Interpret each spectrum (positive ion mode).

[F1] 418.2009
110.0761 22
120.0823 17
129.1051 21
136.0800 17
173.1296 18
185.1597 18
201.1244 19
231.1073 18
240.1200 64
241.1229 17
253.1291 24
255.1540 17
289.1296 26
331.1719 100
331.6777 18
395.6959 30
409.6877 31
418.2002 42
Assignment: Fragments with one fitting formula: 173.1296 C8H17N2O2+. tR 3.6 min.

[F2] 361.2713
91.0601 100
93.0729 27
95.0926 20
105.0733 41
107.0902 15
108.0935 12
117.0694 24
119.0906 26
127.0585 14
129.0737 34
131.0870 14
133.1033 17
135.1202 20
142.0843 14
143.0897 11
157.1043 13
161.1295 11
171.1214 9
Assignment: Tentative composition C23H37O3+. Some main peaks are unassigned, so the spectrum may be mixed. tR 7.8 min.

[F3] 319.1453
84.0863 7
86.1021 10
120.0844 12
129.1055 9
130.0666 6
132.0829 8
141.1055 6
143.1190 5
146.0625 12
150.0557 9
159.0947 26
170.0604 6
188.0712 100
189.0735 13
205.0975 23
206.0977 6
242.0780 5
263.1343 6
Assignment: Formula candidates: C17H23N2O2S+ 0.60. Top candidate: [M+H]+ of C17H22N2O2S. Assuming C17H23N2O2S+: peaks explained: 206.0977 C15H12N+, 205.0975 C11H13N2O2+, 188.0712 C11H10NO2+, 170.0604 C11H8NO+, 150.0557 C8H8NO2+, 143.1190 C7H15N2O+, 130.0666 C9H8N+, 120.0844 C5H14NS+. tR 3.5 min.

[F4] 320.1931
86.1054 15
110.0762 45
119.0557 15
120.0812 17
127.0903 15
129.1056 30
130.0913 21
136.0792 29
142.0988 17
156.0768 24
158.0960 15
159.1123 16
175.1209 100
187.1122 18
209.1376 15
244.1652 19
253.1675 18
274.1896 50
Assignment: Fragments with one fitting formula: 156.0768 C6H10N3O2+, 120.0812 C8H10N+. Often a marker: 120.0812 (phenylalanine immonium); isomers are possible. tR 2.7 min.

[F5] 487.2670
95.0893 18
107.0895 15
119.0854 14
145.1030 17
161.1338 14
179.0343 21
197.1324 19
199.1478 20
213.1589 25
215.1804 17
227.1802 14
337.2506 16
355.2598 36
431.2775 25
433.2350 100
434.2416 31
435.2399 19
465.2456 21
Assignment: Fragments with one fitting formula: 161.1338 C12H17+. tR 5.5 min.

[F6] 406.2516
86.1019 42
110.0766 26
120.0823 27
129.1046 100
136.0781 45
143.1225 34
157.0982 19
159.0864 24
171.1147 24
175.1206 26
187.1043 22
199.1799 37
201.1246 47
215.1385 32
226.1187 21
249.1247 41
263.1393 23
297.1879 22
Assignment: Fragments with one fitting formula: 157.0982 C7H13N2O2+. tR 3.2 min.

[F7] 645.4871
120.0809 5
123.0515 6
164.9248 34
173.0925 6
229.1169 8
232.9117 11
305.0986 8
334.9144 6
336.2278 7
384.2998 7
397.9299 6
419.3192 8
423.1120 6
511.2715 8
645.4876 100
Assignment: Fragments with one fitting formula: 173.0925 C7H13N2O3+, 120.0809 C8H10N+. Often a marker: 120.0809 (phenylalanine immonium); isomers are possible. tR 9.7 min.

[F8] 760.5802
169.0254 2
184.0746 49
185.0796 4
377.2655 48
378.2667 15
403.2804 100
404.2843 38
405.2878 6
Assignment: Composition C42H83NO8P+; not identified further. tR 8.1 min.

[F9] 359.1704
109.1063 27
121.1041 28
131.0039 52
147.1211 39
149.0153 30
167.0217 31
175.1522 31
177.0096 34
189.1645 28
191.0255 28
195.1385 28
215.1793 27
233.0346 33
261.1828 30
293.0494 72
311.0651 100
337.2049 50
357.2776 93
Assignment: No confident match or formula. tR 6.3 min.

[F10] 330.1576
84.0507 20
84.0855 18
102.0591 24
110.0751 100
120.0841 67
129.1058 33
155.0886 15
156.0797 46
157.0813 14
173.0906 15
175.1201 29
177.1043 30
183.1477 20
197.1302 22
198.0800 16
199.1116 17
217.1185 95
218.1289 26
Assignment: No confident match or formula. tR 2.5 min.

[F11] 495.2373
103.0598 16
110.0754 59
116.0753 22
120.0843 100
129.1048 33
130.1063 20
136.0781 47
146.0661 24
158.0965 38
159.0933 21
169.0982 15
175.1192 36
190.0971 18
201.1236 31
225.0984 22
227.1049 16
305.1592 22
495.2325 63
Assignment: Fragments with one fitting formula: 169.0982 C8H13N2O2+. tR 3.5 min.

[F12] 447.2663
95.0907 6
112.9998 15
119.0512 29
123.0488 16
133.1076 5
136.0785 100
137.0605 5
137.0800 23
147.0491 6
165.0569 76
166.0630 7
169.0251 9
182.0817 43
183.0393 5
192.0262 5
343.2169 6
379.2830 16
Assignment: Fragments with one fitting formula: 169.0251 C6H5N2O4+, 137.0605 C8H9O2+. tR 8.4 min.

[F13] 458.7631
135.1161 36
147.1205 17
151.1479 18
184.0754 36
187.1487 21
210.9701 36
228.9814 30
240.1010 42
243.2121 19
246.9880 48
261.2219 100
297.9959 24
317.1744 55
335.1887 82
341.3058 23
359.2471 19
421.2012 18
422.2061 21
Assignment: No confident match or formula. tR 7.3 min.

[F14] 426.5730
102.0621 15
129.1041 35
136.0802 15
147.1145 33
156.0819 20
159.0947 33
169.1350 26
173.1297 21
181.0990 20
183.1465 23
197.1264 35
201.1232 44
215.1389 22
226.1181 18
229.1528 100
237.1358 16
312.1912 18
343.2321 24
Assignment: Fragments with one fitting formula: 173.1297 C8H17N2O2+, 169.1350 C9H17N2O+, 156.0819 C11H10N+. tR 3.2 min.

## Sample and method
Sample origin: Mus musculus
Mass spectrometer: maXis 4G
Material: jejunum
Extract: methanol-water (7:3)
Treatment: PLT bile acid gavage
Title: Bile acids gavage experiment
Tags: bile acids, mice
MassIVE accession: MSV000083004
